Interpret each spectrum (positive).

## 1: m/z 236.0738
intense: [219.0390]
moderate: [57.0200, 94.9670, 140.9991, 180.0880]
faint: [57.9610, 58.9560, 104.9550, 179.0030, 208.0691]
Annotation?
Ion formula C12H14NO2S+; adduct and structure open. A better scan would help confirm this. Some main peaks are unassigned, so the spectrum may be mixed. RT = 206 s

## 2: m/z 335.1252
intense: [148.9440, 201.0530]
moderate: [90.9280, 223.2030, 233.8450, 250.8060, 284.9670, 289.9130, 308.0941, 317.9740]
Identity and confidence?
Ion formula probably C19H20NaO4+. Some main peaks are unassigned, so the spectrum may be mixed. RT = 202 s

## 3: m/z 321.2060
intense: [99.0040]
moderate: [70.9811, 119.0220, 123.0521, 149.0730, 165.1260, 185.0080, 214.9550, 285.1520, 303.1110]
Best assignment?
Ion formula probably C19H29O4+. Some main peaks are unassigned, so the spectrum may be mixed. RT = 205 s

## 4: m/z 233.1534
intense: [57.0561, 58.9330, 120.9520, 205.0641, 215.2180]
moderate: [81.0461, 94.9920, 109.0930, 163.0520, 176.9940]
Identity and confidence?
Formula: undetermined. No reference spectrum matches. RT = 207 s

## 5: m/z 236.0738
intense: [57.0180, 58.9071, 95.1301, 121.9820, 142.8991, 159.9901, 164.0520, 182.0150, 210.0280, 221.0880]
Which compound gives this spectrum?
Ion formula probably C12H14NO2S+. Some main peaks are unassigned, so the spectrum may be mixed. RT = 207 s

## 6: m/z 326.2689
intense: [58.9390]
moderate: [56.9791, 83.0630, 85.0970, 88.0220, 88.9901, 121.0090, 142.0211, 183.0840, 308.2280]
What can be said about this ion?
Ion formula probably C19H36NO3+. Some main peaks are unassigned, so the spectrum may be mixed. RT = 202 s

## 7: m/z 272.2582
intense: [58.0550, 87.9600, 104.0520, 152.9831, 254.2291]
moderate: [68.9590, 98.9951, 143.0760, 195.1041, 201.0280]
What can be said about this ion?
Ion formula probably C16H34NO2+. Some main peaks are unassigned, so the spectrum may be mixed. RT = 205 s

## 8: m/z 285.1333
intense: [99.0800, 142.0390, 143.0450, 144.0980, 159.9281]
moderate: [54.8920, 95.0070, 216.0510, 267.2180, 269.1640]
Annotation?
Formula: undetermined. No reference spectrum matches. RT = 204 s

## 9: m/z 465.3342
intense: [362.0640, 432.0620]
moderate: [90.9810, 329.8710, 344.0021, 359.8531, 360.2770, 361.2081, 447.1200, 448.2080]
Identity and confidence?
Ion formula probably C26H50KO4+. Another ion of the same compound would help confirm this. Some main peaks are unassigned, so the spectrum may be mixed. RT = 202 s

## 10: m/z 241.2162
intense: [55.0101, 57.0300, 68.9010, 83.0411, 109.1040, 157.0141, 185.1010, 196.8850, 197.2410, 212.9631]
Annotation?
Ion formula probably C15H29O2+. Some main peaks are unassigned, so the spectrum may be mixed. RT = 204 s

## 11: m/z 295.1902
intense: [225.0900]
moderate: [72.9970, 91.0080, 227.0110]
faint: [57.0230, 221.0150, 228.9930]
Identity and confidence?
Reads as siloxane background ion. A better scan would help confirm this. Estimated probability 0.93. RT = 205 s

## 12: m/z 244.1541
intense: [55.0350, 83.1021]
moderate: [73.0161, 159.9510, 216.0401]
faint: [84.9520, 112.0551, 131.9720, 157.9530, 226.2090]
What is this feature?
Ion formula probably C12H22NO4+. Some main peaks are unassigned, so the spectrum may be mixed. RT = 202 s

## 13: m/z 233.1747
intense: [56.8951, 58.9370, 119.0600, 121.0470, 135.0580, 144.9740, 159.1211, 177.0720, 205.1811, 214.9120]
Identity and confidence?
Formula: undetermined. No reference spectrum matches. RT = 204 s

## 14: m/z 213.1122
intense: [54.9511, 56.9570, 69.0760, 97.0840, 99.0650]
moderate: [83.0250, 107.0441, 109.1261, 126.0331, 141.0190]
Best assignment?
Formula: undetermined. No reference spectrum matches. RT = 204 s

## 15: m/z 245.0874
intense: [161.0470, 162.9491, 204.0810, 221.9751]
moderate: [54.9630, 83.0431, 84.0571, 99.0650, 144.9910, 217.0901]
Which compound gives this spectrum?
Formula: undetermined. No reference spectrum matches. RT = 206 s

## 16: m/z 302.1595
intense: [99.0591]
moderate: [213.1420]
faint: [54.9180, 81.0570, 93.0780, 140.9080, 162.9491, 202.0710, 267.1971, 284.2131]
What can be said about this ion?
Ion formula C14H24NO6+; adduct and structure open. A better scan would help confirm this. Some main peaks are unassigned, so the spectrum may be mixed. RT = 206 s

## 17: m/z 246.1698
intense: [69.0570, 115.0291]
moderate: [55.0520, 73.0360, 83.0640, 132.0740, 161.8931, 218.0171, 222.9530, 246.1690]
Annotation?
Ion formula probably C12H24NO4+. A better scan would help confirm this. Some main peaks are unassigned, so the spectrum may be mixed. RT = 205 s

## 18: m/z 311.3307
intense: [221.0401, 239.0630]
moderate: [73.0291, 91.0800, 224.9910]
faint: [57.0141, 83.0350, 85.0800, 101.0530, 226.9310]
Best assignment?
Reads as siloxane background ion. A better scan would help confirm this. Estimated probability 0.93. RT = 207 s

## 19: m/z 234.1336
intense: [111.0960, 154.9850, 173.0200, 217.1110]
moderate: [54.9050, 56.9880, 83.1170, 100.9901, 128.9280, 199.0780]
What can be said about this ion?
Ion formula probably C10H20NO5+. Some main peaks are unassigned, so the spectrum may be mixed. RT = 204 s

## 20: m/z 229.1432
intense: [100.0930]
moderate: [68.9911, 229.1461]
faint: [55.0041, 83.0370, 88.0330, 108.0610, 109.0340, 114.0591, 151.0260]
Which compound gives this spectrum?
Ion formula probably C12H21O4+. Another ion of the same compound would help confirm this. Some main peaks are unassigned, so the spectrum may be mixed. RT = 205 s

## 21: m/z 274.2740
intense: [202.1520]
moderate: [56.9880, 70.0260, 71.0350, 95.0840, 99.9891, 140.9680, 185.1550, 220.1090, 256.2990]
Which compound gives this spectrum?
Ion formula probably C16H36NO2+. RT = 204 s

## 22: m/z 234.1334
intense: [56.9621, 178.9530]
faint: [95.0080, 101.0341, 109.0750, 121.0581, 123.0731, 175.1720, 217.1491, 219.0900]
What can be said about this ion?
Ion formula probably C10H20NO5+. Some main peaks are unassigned, so the spectrum may be mixed. RT = 205 s

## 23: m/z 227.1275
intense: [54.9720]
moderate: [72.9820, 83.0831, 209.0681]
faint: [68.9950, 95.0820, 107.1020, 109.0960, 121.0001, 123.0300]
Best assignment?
Ion formula C12H19O4+; adduct and structure open. A better scan would help confirm this. Some main peaks are unassigned, so the spectrum may be mixed. RT = 206 s

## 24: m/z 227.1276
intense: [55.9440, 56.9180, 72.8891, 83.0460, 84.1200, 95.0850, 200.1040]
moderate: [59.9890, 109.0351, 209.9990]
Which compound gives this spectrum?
Ion formula C12H19O4+; adduct and structure open. A better scan would help confirm this. Some main peaks are unassigned, so the spectrum may be mixed. RT = 207 s

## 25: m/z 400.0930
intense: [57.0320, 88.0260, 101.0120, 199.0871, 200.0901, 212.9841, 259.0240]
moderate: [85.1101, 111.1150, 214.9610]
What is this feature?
Candidate ion formulas, none certain: C17H17F3N3O3S+, score 0.15. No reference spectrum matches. RT = 204 s

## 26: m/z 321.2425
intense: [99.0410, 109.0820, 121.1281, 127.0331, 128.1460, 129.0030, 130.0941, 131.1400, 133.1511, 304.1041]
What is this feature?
Ion formula probably C20H33O3+. Some main peaks are unassigned, so the spectrum may be mixed. RT = 206 s

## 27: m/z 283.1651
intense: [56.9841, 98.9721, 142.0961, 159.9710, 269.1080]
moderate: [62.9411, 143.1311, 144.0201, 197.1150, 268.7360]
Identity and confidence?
Ion formula probably C14H23N2O4+. A better scan would help confirm this. Some main peaks are unassigned, so the spectrum may be mixed. RT = 203 s

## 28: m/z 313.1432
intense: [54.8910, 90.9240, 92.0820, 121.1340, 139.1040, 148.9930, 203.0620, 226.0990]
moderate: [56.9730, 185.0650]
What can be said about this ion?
Formula: undetermined. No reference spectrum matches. RT = 206 s

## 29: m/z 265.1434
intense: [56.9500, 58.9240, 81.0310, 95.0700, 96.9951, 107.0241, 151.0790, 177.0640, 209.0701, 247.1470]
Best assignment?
Ion formula probably C15H21O4+. Some main peaks are unassigned, so the spectrum may be mixed. RT = 204 s

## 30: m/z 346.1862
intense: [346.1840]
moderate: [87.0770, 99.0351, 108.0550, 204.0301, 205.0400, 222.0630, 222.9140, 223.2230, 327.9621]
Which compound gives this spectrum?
Formula: undetermined. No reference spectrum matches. RT = 204 s

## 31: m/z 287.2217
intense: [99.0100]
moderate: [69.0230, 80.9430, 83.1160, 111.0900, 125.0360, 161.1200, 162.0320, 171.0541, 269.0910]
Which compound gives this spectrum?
Ion formula probably C16H31O4+. Some main peaks are unassigned, so the spectrum may be mixed. RT = 204 s

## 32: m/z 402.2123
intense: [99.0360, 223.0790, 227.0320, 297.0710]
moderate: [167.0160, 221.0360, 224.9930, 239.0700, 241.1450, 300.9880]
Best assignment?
Ion formula probably C19H32NO8+. A better scan would help confirm this. Some main peaks are unassigned, so the spectrum may be mixed. RT = 204 s

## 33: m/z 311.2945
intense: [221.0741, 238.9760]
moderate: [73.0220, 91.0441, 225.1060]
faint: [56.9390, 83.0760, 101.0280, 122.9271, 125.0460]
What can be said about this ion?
Ion formula probably C20H39O2+. Some main peaks are unassigned, so the spectrum may be mixed. RT = 206 s

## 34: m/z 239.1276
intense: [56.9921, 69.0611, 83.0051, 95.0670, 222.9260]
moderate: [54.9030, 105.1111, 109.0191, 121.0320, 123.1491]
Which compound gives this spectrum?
Formula: undetermined. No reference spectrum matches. RT = 203 s

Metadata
Organism: Homo sapiens
Acquired on: Orbitrap Eclipse
Method: MS/MS in quadrupole linear ion trap
Material: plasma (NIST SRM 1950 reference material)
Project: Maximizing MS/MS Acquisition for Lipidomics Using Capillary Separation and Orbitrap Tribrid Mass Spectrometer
Keywords: lipidomics, nanoLC, tribrid instrument
